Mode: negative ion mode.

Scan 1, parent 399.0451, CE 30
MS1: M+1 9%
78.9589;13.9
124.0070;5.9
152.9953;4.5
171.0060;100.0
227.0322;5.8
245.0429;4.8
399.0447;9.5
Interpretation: [M-H]- of C9H22O13P2; best candidate, uncertain: bis(glycerophospho)glycerol, O=P(O)(OCC(O)CO)OCC(O)COP(=O)(O)OCC(O)CO. RT = 47 s.
Structure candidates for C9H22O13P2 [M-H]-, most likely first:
- bis(glycerophospho)glycerol, O=P(O)(OCC(O)CO)OCC(O)COP(=O)(O)OCC(O)CO, p=64%
- O=P(O)(OCC(O)CO)OP(=O)(OCC(O)CO)OCC(O)CO, p=3%
- none of these, p=33%
Annotated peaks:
- 78.9589 O3P-
- 152.9953 C3H6O5P-
- 171.0060 C3H8O6P-
- 227.0322 C6H12O7P-
- 245.0429 C6H14O8P-
- 399.0447 C9H21O13P2- precursor

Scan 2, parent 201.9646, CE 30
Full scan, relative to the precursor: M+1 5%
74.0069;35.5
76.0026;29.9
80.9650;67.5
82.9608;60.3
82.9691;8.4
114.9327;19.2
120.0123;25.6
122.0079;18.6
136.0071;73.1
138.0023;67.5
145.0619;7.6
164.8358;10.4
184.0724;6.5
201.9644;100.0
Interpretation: Best ion formula, uncertain: C3H5FNO4S2-. RT = 47 s.
Annotated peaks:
- 74.0069 C2H4NS-
- 80.9650 HO3S-
- 82.9608 FO2S-
- 114.9327 FO2S2- (C3H5NO2 lost)
- 122.0079 C3H5FNOS- (SO3 lost)
- 138.0023 C3H5FNO2S- (O2S lost)
- 201.9644 C3H5FNO4S2- precursor

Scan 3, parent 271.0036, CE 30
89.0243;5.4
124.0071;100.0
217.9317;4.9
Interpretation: Best ion formula, uncertain: C4H12N2NaO6S2-. This ion alone may not settle the call. RT = 46 s.
Annotated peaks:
- 89.0243 C3H5O3-
- 124.0071 C2H6NO3S-

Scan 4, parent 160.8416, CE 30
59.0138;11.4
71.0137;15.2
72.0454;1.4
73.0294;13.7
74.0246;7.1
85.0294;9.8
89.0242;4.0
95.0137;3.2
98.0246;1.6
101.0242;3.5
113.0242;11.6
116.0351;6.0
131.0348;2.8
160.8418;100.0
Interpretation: No formula scored well. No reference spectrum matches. The spectrum may be mixed. RT = 48 s

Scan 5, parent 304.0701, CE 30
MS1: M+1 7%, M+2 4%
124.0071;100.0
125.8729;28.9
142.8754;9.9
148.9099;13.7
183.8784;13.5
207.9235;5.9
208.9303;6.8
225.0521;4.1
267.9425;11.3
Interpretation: Best ion formula, uncertain: C8H18NO9S-. This ion alone may not settle the call. RT = 46 s.
Annotated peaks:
- 124.0071 C2H6NO3S-

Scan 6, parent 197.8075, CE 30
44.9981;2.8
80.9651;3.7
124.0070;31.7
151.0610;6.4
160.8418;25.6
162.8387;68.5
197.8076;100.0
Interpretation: Likely inorganic or metal-containing ion. RT = 47 s

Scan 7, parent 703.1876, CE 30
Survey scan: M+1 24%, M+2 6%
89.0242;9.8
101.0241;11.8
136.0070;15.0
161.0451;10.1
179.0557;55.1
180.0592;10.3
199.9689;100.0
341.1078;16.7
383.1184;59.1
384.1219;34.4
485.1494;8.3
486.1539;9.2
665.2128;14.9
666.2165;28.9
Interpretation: Fragments with one fitting formula: 161.0451 C6H9O5-, 101.0241 C4H5O3-, 89.0242 C3H5O3-. No formula scored well. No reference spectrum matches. RT = 45 s

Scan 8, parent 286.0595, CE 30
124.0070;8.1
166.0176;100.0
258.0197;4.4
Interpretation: Ion C8H16NO8S-, likely [M-H]- of C8H17NO8S; structure open. RT = 44 s.
Structure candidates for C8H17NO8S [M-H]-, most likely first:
- O=S(=O)(O)CCNC1OC(CO)C(O)C(O)C1O, p=11%
- O=CC(NCCS(=O)(=O)O)C(O)C(O)C(O)CO (in silico), p=6%
- O=C(CNCCS(=O)(=O)O)C(O)C(O)C(O)CO, p=4%
- none of these, p=79%
Annotated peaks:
- 124.0070 C2H6NO3S-
- 166.0176 C4H8NO4S-

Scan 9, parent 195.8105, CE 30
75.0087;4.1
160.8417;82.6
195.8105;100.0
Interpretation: Likely inorganic or metal-containing ion. RT = 43 s

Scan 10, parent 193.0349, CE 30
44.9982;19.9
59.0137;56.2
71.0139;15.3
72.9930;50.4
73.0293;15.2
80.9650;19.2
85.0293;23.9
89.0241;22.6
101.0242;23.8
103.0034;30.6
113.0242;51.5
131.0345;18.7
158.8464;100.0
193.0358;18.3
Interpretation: The ion is C6H9O7-. This scan alone may not settle the call. The spectrum may be mixed. RT = 45 s.
Annotated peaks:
- 44.9982 CHO2-
- 59.0137 C2H3O2-
- 71.0139 C3H3O2-
- 72.9930 C2HO3-
- 73.0293 C3H5O2-
- 85.0293 C4H5O2-
- 89.0241 C3H5O3-
- 101.0242 C4H5O3- (C2H4O4 lost)
- 103.0034 C3H3O4- (C3H6O3 lost)
- 113.0242 C5H5O3- (CH4O4 lost)
- 131.0345 C5H7O4- (CH2O3 lost)
- 193.0358 C6H9O7- precursor

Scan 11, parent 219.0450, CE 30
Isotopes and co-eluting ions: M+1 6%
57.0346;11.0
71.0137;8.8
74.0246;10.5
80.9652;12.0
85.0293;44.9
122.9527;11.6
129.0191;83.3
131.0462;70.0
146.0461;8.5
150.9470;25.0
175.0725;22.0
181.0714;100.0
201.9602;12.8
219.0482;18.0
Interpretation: Fragments with one fitting formula: 129.0191 C5H5O4-, 85.0293 C4H5O2-, 74.0246 C2H4NO2-, 71.0137 C3H3O2-, 57.0346 C3H5O-. No formula scored well. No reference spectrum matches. RT = 43 s

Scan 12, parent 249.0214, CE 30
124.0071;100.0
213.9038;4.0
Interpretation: Best ion formula, uncertain: C4H13N2O6S2-. RT = 48 s.
Annotated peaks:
- 124.0071 C2H6NO3S-

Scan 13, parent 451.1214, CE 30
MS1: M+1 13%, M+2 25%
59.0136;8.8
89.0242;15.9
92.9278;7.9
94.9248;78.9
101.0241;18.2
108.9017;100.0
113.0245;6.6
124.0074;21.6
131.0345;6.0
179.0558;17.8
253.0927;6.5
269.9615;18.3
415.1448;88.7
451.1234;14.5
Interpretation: Ion C15H28ClO13-, likely [M+Cl]- of C15H28O13; structure open. RT = 44 s

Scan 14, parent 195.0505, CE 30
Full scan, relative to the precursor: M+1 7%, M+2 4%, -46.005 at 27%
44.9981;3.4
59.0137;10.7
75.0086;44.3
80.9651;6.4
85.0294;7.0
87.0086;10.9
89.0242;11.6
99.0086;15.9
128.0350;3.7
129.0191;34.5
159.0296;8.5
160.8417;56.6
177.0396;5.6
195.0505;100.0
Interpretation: The ion is C6H11O7-. RT = 46 s.
Annotated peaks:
- 44.9981 CHO2-
- 59.0137 C2H3O2-
- 75.0086 C2H3O3-
- 85.0294 C4H5O2-
- 87.0086 C3H3O3-
- 89.0242 C3H5O3-
- 99.0086 C4H3O3- (C2H8O4 lost)
- 129.0191 C5H5O4- (CH6O3 lost)
- 159.0296 C6H7O5- (2 H2O lost)
- 177.0396 C6H9O6- (H2O lost)
- 195.0505 C6H11O7- precursor

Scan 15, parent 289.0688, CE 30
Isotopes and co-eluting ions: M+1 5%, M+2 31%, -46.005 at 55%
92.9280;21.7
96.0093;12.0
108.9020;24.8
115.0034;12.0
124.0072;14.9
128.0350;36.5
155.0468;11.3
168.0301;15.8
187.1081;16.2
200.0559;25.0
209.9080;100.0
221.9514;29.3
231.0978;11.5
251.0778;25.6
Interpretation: Fragments with one fitting formula: 128.0350 C5H6NO3-, 115.0034 C4H3O4-, 96.0093 C4H2NO2-. No formula scored well. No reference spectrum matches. RT = 43 s

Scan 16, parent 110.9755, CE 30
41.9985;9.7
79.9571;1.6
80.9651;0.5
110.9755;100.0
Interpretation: The ion is CH3O4S-. RT = 46 s

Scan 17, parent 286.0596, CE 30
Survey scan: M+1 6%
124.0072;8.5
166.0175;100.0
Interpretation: Ion C8H16NO8S-, likely [M-H]- of C8H17NO8S; structure open. RT = 48 s.
Structure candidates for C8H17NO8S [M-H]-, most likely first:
- O=S(=O)(O)CCNC1OC(CO)C(O)C(O)C1O, p=11%
- O=CC(NCCS(=O)(=O)O)C(O)C(O)C(O)CO (in silico), p=6%
- O=C(CNCCS(=O)(=O)O)C(O)C(O)C(O)CO, p=4%
- none of these, p=79%
Annotated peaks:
- 124.0072 C2H6NO3S-
- 166.0175 C4H8NO4S-

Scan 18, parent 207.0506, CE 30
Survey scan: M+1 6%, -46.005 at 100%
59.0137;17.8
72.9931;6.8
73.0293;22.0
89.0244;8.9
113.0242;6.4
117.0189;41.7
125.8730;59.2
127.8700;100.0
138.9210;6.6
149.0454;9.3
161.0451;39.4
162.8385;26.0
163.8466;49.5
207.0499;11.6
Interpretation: The ion is C7H11O7-. Some main peaks are unassigned, so the spectrum may be mixed. RT = 45 s

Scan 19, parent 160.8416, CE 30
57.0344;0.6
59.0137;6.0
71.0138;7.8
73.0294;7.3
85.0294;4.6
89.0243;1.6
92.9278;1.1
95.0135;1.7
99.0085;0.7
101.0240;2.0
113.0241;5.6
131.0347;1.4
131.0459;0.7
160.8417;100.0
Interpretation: No formula scored well. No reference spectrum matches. RT = 44 s

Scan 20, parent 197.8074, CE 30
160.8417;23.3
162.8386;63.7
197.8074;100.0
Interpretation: Likely inorganic or metal-containing ion. RT = 39 s

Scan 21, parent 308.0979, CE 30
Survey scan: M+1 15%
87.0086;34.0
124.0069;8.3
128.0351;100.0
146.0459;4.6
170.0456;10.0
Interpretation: Ion C11H18NO9-, likely [M-H]- of C11H19NO9; structure open. This scan alone may not settle the call. RT = 47 s.
Structure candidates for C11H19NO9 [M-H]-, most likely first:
- N-acetylneuraminate, CC(=O)NC1C(O)CC(O)(C(=O)O)OC1C(O)C(O)CO, p=30%
- Aceneuramic acid, CC(=O)NC(C(O)CC(=O)C(=O)O)C(O)C(O)C(O)CO, p=13%
- 3-acetyl-5-amino-4,6,7,8,9-pentahydroxy-2-oxononanoic acid, CC(=O)C(C(=O)C(=O)O)C(O)C(N)C(O)C(O)C(O)CO, p=8%
- NC(CCC(=O)O)C(=O)OC(C=O)C(O)C(O)C(O)CO, p=5%
- none of these, p=44%
Annotated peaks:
- 87.0086 C3H3O3-
- 128.0351 C5H6NO3-
- 146.0459 C5H8NO4-
- 170.0456 C7H8NO4-

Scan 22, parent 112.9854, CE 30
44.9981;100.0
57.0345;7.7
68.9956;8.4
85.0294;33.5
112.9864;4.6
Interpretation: Ion C2F3O2-, likely [M-H]- of C2HF3O2; structure open. Some main peaks are unassigned, so the spectrum may be mixed. RT = 46 s

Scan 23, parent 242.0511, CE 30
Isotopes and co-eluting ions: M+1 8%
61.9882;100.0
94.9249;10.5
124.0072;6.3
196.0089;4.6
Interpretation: Losses from the precursor: C6H12O6 to 61.9882. Formula candidates: C6H12NO9- 0.86. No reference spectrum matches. RT = 49 s

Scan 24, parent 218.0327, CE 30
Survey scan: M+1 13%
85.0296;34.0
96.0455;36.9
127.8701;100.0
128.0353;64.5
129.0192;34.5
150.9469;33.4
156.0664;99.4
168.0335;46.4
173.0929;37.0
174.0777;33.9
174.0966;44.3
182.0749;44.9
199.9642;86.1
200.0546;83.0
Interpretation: Fragments with one fitting formula: 128.0353 C5H6NO3-, 96.0455 C5H6NO-, 85.0296 C4H5O2-. No formula scored well. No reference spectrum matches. RT = 43 s

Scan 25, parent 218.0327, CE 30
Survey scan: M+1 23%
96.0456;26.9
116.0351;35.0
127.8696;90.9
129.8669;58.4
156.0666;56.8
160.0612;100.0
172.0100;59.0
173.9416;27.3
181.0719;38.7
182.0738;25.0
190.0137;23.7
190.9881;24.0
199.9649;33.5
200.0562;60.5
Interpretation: Fragments with one fitting formula: 116.0351 C4H6NO3-, 96.0456 C5H6NO-. No formula scored well. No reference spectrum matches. RT = 48 s

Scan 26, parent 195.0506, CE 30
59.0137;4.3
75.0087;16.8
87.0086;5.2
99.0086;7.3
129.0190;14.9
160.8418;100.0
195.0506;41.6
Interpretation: The ion is C6H11O7-. Some main peaks are unassigned, so the spectrum may be mixed. The spectrum may be mixed. RT = 42 s

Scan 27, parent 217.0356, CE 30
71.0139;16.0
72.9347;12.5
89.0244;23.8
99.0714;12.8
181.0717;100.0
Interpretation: Fragments with one fitting formula: 89.0244 C3H5O3-, 71.0139 C3H3O2-. No formula scored well. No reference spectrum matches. The spectrum may be mixed. RT = 39 s

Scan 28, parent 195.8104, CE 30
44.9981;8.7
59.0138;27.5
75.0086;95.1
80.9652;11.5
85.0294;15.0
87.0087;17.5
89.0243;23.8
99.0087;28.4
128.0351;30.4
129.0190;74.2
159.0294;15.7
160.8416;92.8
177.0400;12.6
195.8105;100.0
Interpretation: Likely inorganic or metal-containing ion. This scan alone may not settle the call. The spectrum may be mixed. RT = 47 s

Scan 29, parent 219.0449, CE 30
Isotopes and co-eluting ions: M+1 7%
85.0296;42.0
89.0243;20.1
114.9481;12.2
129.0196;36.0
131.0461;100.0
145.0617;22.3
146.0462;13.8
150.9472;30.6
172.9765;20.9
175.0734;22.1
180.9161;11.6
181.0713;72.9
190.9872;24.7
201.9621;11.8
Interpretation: Fragments with one fitting formula: 145.0617 C5H9N2O3-, 89.0243 C3H5O3-, 85.0296 C4H5O2-. No formula scored well. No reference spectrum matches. RT = 47 s

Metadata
Organism: Mus musculus
Mass spectrometer: Thermo Orbitrap Exploris 120
Sample: extract: 80% methanol-water; time: 8 weeks; strain: C57BL/6J; material: ileal contents; dose: 24 mg/kg; treatment: sodium fluoride (gavage)
Dataset: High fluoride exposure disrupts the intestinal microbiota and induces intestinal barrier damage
